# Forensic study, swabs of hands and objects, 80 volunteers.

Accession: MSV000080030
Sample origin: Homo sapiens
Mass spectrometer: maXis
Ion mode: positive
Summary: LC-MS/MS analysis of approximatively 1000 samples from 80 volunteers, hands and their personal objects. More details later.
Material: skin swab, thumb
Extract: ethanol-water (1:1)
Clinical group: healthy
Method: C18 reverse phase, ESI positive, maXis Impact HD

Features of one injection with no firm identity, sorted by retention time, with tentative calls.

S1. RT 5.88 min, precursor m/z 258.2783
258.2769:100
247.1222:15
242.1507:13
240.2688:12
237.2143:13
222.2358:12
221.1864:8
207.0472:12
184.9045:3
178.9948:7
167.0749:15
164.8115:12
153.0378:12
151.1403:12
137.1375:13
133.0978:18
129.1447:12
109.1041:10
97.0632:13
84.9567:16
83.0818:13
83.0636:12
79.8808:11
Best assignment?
Ion formula probably C16H36NO+. A better scan would help confirm this. Some main peaks are unassigned, so the spectrum may be mixed.

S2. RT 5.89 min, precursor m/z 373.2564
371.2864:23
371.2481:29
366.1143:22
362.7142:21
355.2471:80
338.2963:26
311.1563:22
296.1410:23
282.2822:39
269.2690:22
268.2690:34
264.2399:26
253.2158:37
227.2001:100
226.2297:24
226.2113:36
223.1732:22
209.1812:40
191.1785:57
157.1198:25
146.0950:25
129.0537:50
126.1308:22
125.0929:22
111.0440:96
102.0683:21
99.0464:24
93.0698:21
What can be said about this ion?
Ion formula probably C20H37O6+. Some main peaks are unassigned, so the spectrum may be mixed.

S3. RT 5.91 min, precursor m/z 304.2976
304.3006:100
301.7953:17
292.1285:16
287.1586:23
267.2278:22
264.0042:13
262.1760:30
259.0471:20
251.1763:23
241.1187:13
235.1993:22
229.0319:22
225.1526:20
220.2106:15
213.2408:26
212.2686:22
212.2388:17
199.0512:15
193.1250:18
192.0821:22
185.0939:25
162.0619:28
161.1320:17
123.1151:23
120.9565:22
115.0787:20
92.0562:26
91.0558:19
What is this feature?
The ion is C21H38N+. A better scan would help confirm this. Some main peaks are unassigned, so the spectrum may be mixed.

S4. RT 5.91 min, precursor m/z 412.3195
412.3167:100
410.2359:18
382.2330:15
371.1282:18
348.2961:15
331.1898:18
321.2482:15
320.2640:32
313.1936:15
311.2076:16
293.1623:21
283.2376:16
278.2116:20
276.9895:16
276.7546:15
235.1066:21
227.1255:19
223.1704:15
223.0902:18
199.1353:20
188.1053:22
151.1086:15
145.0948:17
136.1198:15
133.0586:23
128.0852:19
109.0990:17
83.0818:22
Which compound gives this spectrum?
Ion formula probably C27H42NO2+. Some main peaks are unassigned, so the spectrum may be mixed.

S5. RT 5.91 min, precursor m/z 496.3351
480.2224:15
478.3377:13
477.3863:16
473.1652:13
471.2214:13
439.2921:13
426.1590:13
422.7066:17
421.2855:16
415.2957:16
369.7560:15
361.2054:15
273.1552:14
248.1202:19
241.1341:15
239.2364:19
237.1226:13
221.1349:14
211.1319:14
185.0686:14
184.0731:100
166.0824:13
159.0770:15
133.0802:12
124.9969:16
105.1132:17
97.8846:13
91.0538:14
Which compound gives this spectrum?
Ion formula probably C24H51NO7P+. A better scan would help confirm this.

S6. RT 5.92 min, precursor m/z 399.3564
399.3576:32 [C23H47N2O3+ precursor]
297.2963:22
296.2938:100 [C19H38NO+]
282.2782:5 [C18H36NO+]
126.0929:2
107.0838:2
Identity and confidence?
C23H47N2O3+; most likely C23H46N2O3 as [M+H]+. No structure assigned. A better scan would help confirm this. Estimated probability 0.78.
Ranked candidates for C23H46N2O3 [M+H]+: pendecamaine, CCCCCCCCCCCCCCCC(=O)NCCC[N+](C)(C)CC(=O)[O-]: 27%; none of these: 73%

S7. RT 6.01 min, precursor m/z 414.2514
412.3185:18
412.1678:13
404.6988:16
402.1913:13
393.1807:15
357.2198:23
356.2087:22 [C15H34NO6S+ (C3H6O lost)]
355.2140:52 [C16H35O6S+ (C2H5NO lost)]
337.2515:13
331.2440:13
276.2655:19
275.2572:88 [C16H35O3+]
269.2104:14 [C16H29O3+]
253.1460:17 [C11H25O4S+]
223.1466:13 [C17H19+]
216.1322:12
193.1553:13
188.0260:13
187.0261:53 [C4H11O6S+]
156.0999:16
149.8892:12
133.0572:13
127.1061:12
109.0730:15
108.0750:17
107.0704:100 [C4H11O3+]
95.0866:16
91.0652:15
Annotation?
Ion formula probably C18H40NO7S+. A better scan would help confirm this. Estimated probability 0.72.

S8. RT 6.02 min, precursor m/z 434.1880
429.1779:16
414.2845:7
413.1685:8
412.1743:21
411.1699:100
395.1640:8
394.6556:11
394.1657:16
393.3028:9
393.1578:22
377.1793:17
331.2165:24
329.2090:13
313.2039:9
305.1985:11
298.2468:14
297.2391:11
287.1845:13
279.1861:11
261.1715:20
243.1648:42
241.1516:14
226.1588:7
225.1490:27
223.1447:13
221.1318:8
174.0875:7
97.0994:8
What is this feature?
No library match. Formula: undetermined.

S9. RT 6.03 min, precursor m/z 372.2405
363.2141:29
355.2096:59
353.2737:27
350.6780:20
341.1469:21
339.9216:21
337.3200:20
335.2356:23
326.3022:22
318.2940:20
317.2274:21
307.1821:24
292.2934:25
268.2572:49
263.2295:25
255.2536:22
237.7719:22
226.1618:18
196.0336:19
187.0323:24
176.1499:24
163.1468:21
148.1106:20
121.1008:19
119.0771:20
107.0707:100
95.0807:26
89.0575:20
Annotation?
Ion formula probably C16H38NO6S+. Another ion of the same compound would help confirm this. Some main peaks are unassigned, so the spectrum may be mixed.

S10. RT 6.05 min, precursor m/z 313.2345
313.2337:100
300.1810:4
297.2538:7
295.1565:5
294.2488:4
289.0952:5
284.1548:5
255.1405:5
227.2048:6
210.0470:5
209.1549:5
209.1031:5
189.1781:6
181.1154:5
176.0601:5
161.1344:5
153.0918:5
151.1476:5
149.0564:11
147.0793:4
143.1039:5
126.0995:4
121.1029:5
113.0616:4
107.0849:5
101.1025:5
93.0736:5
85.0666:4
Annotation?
Ion formula probably C16H34NaO4+. Another ion of the same compound would help confirm this.

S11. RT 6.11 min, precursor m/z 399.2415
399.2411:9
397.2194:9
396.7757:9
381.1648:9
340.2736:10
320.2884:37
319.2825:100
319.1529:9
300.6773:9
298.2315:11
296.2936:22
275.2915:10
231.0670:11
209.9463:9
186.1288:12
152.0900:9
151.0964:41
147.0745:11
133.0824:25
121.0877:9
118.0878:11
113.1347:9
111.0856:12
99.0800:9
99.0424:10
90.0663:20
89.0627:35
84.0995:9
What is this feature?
Ion formula probably C18H39O7S+. Some main peaks are unassigned, so the spectrum may be mixed.

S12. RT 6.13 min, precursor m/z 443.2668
365.3152:7
364.3112:18
363.3092:100 [C20H43O5+ (SO3 lost)]
195.1223:33 [C8H19O5+]
177.1107:7 [C8H17O4+]
169.1935:2
133.0854:20 [C6H13O3+]
107.0700:4 [C4H11O3+]
99.1176:3
89.0600:11 [C4H9O2+]
85.1004:3
Which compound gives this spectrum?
[M+H]+ of C20H42O8S; probably CCCCCCCCCCCCOCCOCCOCCOCCOS(=O)(=O)O or a near isomer. Estimated probability 0.73.
Ranked candidates for C20H42O8S [M+H]+: CCCCCCCCCCCCOCCOCCOCCOCCOS(=O)(=O)O: 73%; none of these: 27%

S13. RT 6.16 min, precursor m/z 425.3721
425.3732:24 [C25H49N2O3+ precursor]
403.2274:7
394.9001:7
385.2382:8
365.1500:8
329.2022:7
324.3259:7 [C21H42NO+]
323.3064:31 [C20H39N2O+]
323.2600:7
322.3088:100 [C21H40NO+]
321.4005:8
309.3034:7
306.1684:10
298.1623:8
235.1090:8
210.1043:8
203.1664:7
203.0616:8
201.1486:9 [C11H21O3+]
201.1202:8
175.1562:7
174.1501:8
166.0897:8
165.1252:7
163.9803:7
135.1101:8
133.0798:7
113.1354:7
Best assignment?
Ion formula probably C25H49N2O3+. Class: Carboxylic acids and derivatives. Estimated probability 0.58.
Ranked candidates for C25H48N2O3 [M+H]+: CCCCCCCCC=CCCCCCCCC(=O)NCCC[N+](C)(C)CC(=O)[O-]: 45%; none of these: 55%

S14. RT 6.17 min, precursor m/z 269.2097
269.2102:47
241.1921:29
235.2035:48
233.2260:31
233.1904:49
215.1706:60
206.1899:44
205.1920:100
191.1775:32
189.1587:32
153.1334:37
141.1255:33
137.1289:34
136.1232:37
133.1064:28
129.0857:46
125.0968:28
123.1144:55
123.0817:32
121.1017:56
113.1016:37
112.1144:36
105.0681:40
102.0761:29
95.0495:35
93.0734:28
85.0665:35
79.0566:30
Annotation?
Ion formula probably C16H29O3+. Some main peaks are unassigned, so the spectrum may be mixed.

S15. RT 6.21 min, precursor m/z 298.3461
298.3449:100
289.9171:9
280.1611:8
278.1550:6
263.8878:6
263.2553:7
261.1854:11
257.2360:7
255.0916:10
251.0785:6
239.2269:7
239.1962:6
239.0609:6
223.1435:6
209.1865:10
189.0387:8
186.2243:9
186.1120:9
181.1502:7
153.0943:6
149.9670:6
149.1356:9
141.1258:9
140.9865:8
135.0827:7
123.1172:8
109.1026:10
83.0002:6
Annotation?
Ion formula probably C20H44N+.

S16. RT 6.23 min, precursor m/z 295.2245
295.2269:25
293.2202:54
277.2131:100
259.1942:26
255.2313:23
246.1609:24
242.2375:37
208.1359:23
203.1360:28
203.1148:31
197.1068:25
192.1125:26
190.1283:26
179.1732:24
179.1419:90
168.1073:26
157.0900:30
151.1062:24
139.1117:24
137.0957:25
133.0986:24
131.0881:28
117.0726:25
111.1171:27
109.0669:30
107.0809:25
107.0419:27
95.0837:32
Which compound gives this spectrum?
Ion formula probably C18H31O3+. Some main peaks are unassigned, so the spectrum may be mixed.

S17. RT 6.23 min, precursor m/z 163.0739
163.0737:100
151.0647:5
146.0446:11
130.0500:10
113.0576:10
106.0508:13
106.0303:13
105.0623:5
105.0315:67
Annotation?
The ion is C10H11O2+. A better scan would help confirm this.

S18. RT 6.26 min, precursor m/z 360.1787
360.1782:3 [C20H26NO5+ precursor]
343.1530:4 [C20H23O5+ (NH3 lost)]
338.6546:3
323.2586:3
294.1500:3
281.2336:3
267.1757:3
263.1392:3
244.2307:3
227.2123:3
217.1327:3
209.1808:3
205.1067:3
203.1867:3
199.1296:3
191.1821:3
176.1815:3
164.0754:15
163.0749:100 [C10H11O2+]
153.0869:3
145.1282:4
139.0506:3
135.0480:3
133.0411:3
125.0914:3
124.1229:3
105.0642:3
105.0343:21
What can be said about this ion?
The ion is C20H26NO5+. A better scan would help confirm this. Estimated probability 0.94.

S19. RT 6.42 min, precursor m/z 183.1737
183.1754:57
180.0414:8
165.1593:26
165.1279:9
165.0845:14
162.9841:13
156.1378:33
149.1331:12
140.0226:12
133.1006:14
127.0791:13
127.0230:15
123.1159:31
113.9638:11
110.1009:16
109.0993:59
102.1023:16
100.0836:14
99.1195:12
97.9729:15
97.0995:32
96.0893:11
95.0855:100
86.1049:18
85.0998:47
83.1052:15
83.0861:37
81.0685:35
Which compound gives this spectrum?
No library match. Formula: undetermined. Fragments with one fitting formula: 123.1159 C9H15+, 95.0855 C7H11+, 85.0998 C6H13+, 83.0861 C6H11+.
